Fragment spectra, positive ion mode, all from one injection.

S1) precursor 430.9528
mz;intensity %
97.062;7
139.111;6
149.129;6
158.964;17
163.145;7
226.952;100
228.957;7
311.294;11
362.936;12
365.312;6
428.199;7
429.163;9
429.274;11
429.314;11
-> Reads as inorganic or metal-containing ion. This scan alone may not settle the call. Estimated probability 0.68. RT 12.0 min.

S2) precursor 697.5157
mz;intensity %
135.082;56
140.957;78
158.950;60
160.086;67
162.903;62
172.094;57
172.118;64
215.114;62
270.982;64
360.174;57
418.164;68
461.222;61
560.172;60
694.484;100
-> Tentative composition C40H70N2NaO6+. Another ion of the same compound would help confirm this. RT 6.5 min.

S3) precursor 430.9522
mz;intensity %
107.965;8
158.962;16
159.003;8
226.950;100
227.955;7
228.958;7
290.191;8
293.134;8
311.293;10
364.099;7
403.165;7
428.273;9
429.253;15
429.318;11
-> Reads as inorganic or metal-containing ion. This scan alone may not settle the call. Estimated probability 0.75. RT 12.1 min.

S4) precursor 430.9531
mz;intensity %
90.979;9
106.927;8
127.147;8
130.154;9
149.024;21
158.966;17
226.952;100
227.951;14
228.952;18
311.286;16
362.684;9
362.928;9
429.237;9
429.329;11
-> Reads as inorganic or metal-containing ion. This scan alone may not settle the call. Estimated probability 0.68. RT 11.0 min.

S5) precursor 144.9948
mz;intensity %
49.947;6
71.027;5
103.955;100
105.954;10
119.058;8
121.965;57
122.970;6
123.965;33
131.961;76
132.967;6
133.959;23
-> Reads as inorganic or metal-containing ion. Estimated probability 0.80. RT 11.0 min.

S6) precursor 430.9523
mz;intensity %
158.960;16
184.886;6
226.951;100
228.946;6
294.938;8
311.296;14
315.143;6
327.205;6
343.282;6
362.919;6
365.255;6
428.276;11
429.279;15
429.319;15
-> Reads as inorganic or metal-containing ion. Estimated probability 0.80. RT 11.5 min.

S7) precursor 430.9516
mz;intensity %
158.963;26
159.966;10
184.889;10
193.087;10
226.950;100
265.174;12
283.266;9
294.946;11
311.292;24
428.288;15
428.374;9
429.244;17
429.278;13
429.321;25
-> Reads as inorganic or metal-containing ion. This scan alone may not settle the call. Estimated probability 0.76. RT 10.5 min.

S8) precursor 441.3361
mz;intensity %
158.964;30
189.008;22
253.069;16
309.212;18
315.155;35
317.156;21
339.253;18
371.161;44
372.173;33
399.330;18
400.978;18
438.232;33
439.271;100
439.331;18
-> Tentative composition C24H50KO4+. Another ion of the same compound would help confirm this. RT 10.4 min.

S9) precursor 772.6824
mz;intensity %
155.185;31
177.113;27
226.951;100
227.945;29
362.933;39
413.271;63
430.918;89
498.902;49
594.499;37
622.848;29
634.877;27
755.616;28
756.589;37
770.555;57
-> Tentative composition C49H90NO5+. Some main peaks are unassigned, so the spectrum may be mixed. RT 10.0 min.

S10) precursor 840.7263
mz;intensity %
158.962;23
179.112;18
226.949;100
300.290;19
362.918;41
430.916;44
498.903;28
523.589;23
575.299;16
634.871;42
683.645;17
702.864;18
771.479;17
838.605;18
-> Tentative composition C50H98NO8+. Some main peaks are unassigned, so the spectrum may be mixed. RT 11.6 min.

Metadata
Organism or sample type: Cyanobacteria
Mass spectrometer: maXis
Study design: A library of chromatographic fractions from cyanobacteria collections was profiled by LC-MS/MS for molecular networking and natural product discovery. Runs are plate-well fractions plus DMSO and solvent blanks; no treatment comparison is designed.
Preparation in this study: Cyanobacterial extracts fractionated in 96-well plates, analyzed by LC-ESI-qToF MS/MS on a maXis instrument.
Method: LC-ESI-qToF MS/MS, maXis
Data set: Cyanobacteria
